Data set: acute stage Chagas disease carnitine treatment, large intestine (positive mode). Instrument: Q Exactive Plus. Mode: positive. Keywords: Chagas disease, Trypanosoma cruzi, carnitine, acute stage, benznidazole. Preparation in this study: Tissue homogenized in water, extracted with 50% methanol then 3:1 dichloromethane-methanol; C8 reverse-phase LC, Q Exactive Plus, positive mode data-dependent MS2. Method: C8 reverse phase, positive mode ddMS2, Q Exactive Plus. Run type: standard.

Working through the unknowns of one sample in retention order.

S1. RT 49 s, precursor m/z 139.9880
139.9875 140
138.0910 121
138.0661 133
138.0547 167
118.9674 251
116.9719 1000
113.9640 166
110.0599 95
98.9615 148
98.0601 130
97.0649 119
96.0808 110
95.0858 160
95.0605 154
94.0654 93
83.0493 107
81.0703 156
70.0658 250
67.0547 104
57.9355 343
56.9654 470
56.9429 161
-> Reads as inorganic or metal-containing ion. This scan alone may not settle the call. Estimated probability 0.78.

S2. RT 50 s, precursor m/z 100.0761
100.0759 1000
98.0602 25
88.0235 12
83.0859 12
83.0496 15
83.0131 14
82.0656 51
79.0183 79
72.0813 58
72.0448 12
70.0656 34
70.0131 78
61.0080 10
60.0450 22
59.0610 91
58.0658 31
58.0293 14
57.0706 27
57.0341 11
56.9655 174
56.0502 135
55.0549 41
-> Ion formula C5H10NO+; adduct and structure open. This scan alone may not settle the call.

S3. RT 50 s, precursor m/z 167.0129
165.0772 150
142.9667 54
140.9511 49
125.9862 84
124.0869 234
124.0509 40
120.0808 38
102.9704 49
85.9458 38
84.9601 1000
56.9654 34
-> Reads as inorganic or metal-containing ion. This scan alone may not settle the call. Estimated probability 0.78.

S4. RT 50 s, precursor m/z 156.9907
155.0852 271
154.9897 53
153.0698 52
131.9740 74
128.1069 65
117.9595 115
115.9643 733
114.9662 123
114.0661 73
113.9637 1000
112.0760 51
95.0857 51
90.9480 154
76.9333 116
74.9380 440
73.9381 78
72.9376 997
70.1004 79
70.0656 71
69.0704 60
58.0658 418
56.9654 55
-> Reads as inorganic or metal-containing ion. Estimated probability 0.80.

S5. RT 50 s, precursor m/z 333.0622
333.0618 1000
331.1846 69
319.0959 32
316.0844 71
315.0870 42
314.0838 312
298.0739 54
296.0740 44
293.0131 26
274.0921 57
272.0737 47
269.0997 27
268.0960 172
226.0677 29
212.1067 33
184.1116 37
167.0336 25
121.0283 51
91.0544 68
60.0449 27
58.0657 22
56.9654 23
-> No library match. No formula scored well. Small ions: 91.0544 C7H7+, 60.0449 C2H6NO+, 58.0657 C3H8N+. Possible markers: 91.0544 (benzyl or tropylium).

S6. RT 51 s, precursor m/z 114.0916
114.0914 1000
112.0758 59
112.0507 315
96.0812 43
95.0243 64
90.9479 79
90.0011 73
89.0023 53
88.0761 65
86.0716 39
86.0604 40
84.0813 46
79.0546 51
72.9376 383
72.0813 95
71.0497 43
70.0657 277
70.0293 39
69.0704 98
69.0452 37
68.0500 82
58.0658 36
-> Likely formula C6H11NO ([M+H]+, ion C6H12NO+).

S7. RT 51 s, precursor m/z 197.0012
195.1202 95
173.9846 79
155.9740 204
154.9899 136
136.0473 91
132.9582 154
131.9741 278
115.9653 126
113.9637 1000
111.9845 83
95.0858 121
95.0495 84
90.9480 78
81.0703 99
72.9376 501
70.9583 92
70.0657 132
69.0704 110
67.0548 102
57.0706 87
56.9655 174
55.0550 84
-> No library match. No formula scored well. Neutral losses: C2H2O to 154.9899.

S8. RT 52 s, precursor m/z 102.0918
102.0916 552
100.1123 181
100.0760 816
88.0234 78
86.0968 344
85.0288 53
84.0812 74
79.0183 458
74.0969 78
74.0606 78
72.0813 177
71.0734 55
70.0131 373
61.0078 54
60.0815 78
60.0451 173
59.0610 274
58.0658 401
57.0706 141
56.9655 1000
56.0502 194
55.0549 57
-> Ion formula probably C5H12NO+.

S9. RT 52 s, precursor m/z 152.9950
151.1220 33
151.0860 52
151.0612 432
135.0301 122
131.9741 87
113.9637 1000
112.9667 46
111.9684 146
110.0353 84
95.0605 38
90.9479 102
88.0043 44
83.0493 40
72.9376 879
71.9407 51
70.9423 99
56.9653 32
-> Reads as inorganic or metal-containing ion. Estimated probability 0.80.

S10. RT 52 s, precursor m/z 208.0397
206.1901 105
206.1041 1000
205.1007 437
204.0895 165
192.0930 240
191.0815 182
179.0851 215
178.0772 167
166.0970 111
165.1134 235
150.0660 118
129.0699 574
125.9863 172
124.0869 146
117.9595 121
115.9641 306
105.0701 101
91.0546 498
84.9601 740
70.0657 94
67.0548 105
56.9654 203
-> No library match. No formula scored well. Small ions: 129.0699 C10H9+, 70.0657 C4H8N+, 67.0548 C5H7+.

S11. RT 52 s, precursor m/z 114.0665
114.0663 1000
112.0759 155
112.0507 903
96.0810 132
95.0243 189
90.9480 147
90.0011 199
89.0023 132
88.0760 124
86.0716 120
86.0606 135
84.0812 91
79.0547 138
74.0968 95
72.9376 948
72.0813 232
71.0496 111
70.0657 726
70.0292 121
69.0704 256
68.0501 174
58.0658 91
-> Ion formula probably C4H8N3O+. This scan alone may not settle the call.

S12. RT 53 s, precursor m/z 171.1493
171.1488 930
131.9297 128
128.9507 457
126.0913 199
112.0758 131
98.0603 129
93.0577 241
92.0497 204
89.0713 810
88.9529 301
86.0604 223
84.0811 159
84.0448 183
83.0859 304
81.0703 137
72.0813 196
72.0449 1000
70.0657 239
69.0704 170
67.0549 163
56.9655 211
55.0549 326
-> Likely formula C9H18N2O ([M+H]+, ion C9H19N2O+). Estimated probability 0.82.
Annotated peaks: 171.1488 = C9H19N2O+ (precursor); 126.0913 = C7H12NO+; 112.0758 = C6H10NO+; 98.0603 = C5H8NO+; 93.0577 = C6H7N+•; 92.0497 = C6H6N+; 89.0713 = C3H9N2O+; 86.0604 = C4H8NO+; 84.0811 = C5H10N+; 84.0448 = C4H6NO+; 83.0859 = C6H11+; 81.0703 = C6H9+; 72.0813 = C4H10N+; 72.0449 = C3H6NO+; 70.0657 = C4H8N+; 69.0704 = C5H9+; 67.0549 = C5H7+; 55.0549 = C4H7+

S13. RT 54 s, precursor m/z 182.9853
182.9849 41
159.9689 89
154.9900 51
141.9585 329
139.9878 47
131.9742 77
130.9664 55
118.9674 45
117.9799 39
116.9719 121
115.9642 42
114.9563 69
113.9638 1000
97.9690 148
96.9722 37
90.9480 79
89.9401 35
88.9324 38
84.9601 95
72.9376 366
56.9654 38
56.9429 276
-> Reads as inorganic or metal-containing ion. Estimated probability 0.80.

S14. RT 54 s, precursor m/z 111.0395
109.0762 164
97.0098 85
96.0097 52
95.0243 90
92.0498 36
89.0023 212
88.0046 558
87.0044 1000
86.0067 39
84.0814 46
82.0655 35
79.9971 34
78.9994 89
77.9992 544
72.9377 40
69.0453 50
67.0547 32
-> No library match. No formula scored well.

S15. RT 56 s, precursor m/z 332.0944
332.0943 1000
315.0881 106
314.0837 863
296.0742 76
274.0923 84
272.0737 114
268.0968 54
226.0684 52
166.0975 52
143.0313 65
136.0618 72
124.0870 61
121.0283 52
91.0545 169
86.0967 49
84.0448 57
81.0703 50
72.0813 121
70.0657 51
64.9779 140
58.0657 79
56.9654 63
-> [M+Na]+ of C11H19NO9; best candidate, uncertain: N-acetylneuraminate, CC(=O)NC1C(O)CC(O)(C(=O)O)OC1C(O)C(O)CO. Estimated probability 0.58.
Annotated peaks: 332.0943 = C11H19NNaO9+ (precursor); 314.0837 = C11H17NNaO8+; 274.0923 = C11H16NO7+; 272.0737 = C9H15NNaO7+; 226.0684 = C8H13NNaO5+; 143.0313 = C4H8NaO4+; 121.0283 = C7H5O2+; 91.0545 = C7H7+; 86.0967 = C5H12N+; 84.0448 = C4H6NO+; 81.0703 = C6H9+; 72.0813 = C4H10N+; 70.0657 = C4H8N+; 58.0657 = C3H8N+
Structure candidates for C11H19NO9 [M+Na]+, most likely first: N-acetylneuraminate, CC(=O)NC1C(O)CC(O)(C(=O)O)OC1C(O)C(O)CO: 0.58; something else: 0.42

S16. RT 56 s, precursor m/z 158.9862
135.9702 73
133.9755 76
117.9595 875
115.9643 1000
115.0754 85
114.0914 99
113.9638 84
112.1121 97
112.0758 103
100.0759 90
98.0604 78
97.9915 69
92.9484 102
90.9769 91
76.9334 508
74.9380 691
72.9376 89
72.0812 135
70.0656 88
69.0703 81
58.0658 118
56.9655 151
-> Reads as inorganic or metal-containing ion. Estimated probability 0.80.

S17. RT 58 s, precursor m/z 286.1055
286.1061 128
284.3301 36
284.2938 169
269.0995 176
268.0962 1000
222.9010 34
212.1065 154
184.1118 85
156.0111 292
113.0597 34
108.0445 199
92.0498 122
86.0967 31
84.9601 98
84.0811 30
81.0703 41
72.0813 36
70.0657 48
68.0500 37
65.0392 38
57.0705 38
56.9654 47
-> [M+H]+ of C16H15NO4; best candidate, uncertain: Coumarin 343, O=C(O)c1cc2cc3c4c(c2oc1=O)CCCN4CCC3. Likely class: Coumarins and derivatives. Estimated probability 0.68.
Annotated peaks: 286.1061 = C16H16NO4+ (precursor); 268.0962 = C16H14NO3+; 212.1065 = C14H14NO+; 184.1118 = C13H14N+; 108.0445 = C6H6NO+; 92.0498 = C6H6N+; 81.0703 = C6H9+; 70.0657 = C4H8N+
Structure candidates for C16H15NO4 [M+H]+, most likely first: Coumarin 343, O=C(O)c1cc2cc3c4c(c2oc1=O)CCCN4CCC3: 0.68; O=C(O)c1cc2c3c4c(cc2oc1=O)CCCN4CCC3: 0.03; something else: 0.29

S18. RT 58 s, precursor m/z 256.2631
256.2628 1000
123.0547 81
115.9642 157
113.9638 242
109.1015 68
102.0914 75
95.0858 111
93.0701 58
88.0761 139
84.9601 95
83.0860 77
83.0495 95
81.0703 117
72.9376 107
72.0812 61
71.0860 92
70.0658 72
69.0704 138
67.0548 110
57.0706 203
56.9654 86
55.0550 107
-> Ion formula C16H34NO+; adduct and structure open. Estimated probability 0.99.
Annotated peaks: 256.2628 = C16H34NO+ (precursor); 109.1015 = C8H13+; 102.0914 = C5H12NO+; 95.0858 = C7H11+; 93.0701 = C7H9+; 88.0761 = C4H10NO+; 83.0860 = C6H11+; 83.0495 = C5H7O+; 81.0703 = C6H9+; 72.0812 = C4H10N+; 71.0860 = C5H11+; 70.0658 = C4H8N+; 69.0704 = C5H9+; 67.0548 = C5H7+; 57.0706 = C4H9+; 55.0550 = C4H7+
Structure candidates for C16H33NO [M+H]+, most likely first: Palmitamide, CCCCCCCCCCCCCCCC(N)=O: 0.26; something else: 0.74

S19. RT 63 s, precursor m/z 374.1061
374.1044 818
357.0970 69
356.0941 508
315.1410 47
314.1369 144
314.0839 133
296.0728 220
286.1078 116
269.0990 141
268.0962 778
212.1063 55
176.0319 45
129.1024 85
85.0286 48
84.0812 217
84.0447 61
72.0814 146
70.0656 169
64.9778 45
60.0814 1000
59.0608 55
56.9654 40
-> Likely formula C13H21NO10 ([M+Na]+, ion C13H21NNaO10+). This ion alone may not settle the call. Estimated probability 0.78.
Annotated peaks: 374.1044 = C13H21NNaO10+ (precursor); 314.0839 = C11H17NNaO8+; 176.0319 = C7H7NNaO3+; 85.0286 = C4H5O2+; 84.0812 = C5H10N+; 84.0447 = C4H6NO+; 72.0814 = C4H10N+; 70.0656 = C4H8N+; 60.0814 = C3H10N+

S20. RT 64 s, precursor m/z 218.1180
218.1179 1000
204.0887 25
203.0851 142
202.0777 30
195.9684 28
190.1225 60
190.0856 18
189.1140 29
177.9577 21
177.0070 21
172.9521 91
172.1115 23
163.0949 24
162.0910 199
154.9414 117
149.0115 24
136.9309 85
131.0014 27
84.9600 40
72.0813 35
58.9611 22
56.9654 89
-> Likely formula C13H15NO2 ([M+H]+, ion C13H16NO2+).

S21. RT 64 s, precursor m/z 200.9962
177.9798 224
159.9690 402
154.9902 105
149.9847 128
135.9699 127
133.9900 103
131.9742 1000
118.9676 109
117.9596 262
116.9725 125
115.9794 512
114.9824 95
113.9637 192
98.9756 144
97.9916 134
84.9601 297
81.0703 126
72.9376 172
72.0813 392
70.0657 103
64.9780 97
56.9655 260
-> Reads as inorganic or metal-containing ion. This scan alone may not settle the call. Estimated probability 0.78.

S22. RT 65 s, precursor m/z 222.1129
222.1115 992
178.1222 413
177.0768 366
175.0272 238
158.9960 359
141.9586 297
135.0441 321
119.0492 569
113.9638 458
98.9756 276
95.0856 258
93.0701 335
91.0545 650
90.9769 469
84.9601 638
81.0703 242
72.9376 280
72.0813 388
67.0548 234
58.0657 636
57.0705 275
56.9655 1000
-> Ion formula probably C12H16NO3+. Estimated probability 0.63.
Annotated peaks: 222.1115 = C12H16NO3+ (precursor); 178.1222 = C11H16NO+; 135.0441 = C8H7O2+; 119.0492 = C8H7O+; 95.0856 = C7H11+; 93.0701 = C7H9+; 91.0545 = C7H7+; 81.0703 = C6H9+; 67.0548 = C5H7+; 57.0705 = C4H9+
